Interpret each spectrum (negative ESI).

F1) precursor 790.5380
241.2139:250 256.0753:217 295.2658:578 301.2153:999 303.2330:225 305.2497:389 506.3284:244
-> Best ion formula, uncertain: C45H77NO8P-. This scan alone may not settle the call. RT = 11.7 min Energy setting: 30.

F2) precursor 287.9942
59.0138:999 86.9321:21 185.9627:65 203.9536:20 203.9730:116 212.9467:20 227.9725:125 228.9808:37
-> Precursor loses C2H4O2 to 227.9725. Ranked ion formulas (unconfirmed): C8H8N3O5P2- (70% of fragment height). The first would be C8H9N3O5P2 as [M-H]-. If C8H8N3O5P2-: main product ions: 227.9725 C6H4N3O3P2-, 203.9730 C4H4N3O3P2-, 59.0138 C2H3O2-. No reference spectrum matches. RT = 11.7 min Energy setting: 30.

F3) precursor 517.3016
59.0139:999[C2H3O2-] 119.0343:468[C4H7O4-] 198.8422:549 369.9398:506
-> Best ion formula, uncertain: C26H45O10-. This scan alone may not settle the call. The spectrum may be mixed. RT = 11.7 min Energy setting: 30.

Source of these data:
Organism or sample type: Caenorhabditis elegans
Mass spectrometer: Thermo Orbitrap ID-X Tribrid
Material: whole worms (day 1 adults)
Method: negative mode lipidomics, C18
Time: day 1 adult
Medium: NGM plates with OP50, 51 mM NaCl
Genotype: wild type
Run details: sample source: C.Elegans tissue
Title: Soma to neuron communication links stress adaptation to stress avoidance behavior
